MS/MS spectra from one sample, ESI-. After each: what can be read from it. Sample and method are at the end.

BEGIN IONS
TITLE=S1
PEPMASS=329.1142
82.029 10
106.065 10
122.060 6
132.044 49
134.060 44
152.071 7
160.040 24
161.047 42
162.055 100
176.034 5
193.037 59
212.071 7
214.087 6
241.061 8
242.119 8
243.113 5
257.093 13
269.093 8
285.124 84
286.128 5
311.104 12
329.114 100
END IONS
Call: Neutral losses: H2O to 311.104, CO2 to 285.124. CE 27.5.

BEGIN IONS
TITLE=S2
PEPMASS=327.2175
73.028 4
97.065 2
99.080 2
115.075 2
125.096 2
127.075 4
127.111 2
129.091 25
141.091 10
155.107 20
171.102 18
185.118 40 C10H17O3- (C8H14O2 lost)
186.121 2
197.118 35 C11H17O3- (C7H14O2 lost)
198.121 2
201.113 4 C10H17O4- (C8H14O lost)
209.118 7 C12H17O3- (C6H14O2 lost)
211.133 2 C12H19O3- (C6H12O2 lost)
291.197 11 C18H27O3- (2 H2O lost)
309.207 25 C18H29O4- (H2O lost)
310.210 3
327.217 100 C18H31O5- precursor
END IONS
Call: Tentative composition C18H31O5-. The call may need more than this one scan. (p = 0.64). CE 27.5.

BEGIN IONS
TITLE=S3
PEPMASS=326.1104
59.013 7
68.024 4
71.046 3
134.046 100 C4H8NO4- (C8H8N4O2 lost)
266.089 3
END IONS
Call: Likely Adenosine, Nc1ncnc2c1ncn2C1OC(CO)C(O)C1O (C10H13N5O4, [M+CH3COO]-). Class: Purine nucleosides. (p = 0.72). CE 27.5.
Chance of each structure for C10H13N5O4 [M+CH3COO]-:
  Adenosine, Nc1ncnc2c1ncn2C1OC(CO)C(O)C1O: 72%
  not listed: 28%

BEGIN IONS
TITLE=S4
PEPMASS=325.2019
57.033 7
111.080 31
123.080 5
125.096 38
127.112 15 C8H15O- (C10H14O4 lost)
137.096 10
141.091 4
151.112 5
153.091 6
155.107 8
165.091 5
171.102 21
195.102 5
199.097 4 C10H15O4- (C8H14O lost)
201.112 100 C10H17O4- (C8H12O lost)
202.115 5
213.113 67 C11H17O4- (C7H12O lost)
237.149 5 C14H21O3- (C4H8O2 lost)
289.181 31 C18H25O3- (2 H2O lost)
307.191 51 C18H27O4- (H2O lost)
308.194 4
325.202 99 C18H29O5- precursor
END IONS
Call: Tentative composition C18H29O5-. The call may need more than this one scan. (p = 0.65). CE 27.5.

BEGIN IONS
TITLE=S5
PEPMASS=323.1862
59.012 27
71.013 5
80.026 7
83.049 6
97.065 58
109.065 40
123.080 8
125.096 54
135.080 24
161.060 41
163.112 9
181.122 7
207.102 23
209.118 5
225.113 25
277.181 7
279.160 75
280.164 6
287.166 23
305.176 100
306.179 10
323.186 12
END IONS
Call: Neutral losses: H2O to 305.176, 2 H2O to 287.166. Fragments with one fitting formula: 80.026 C3H2N3-. CE 27.5.

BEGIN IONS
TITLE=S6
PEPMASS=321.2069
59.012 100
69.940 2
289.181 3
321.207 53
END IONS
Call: C19H29O4-; most likely C19H30O4 as [M-H]-. No structure assigned. CE 27.5.

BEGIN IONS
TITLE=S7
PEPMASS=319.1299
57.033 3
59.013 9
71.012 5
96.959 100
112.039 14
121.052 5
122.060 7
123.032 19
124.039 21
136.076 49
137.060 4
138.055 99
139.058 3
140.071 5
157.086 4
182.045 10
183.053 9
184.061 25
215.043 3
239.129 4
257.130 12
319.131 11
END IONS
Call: Tentative composition C16H19N2O5-. The call may need more than this one scan. CE 27.5.

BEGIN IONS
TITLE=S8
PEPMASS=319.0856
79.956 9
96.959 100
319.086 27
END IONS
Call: Tentative composition C13H19O7S-. CE 27.5.

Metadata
Source given for the study: Vachellia farnesiana
Instrument: Q Exactive
Data set: Reference metabolome of Vachellia farnesiana, several tissues, redundant spectra removed
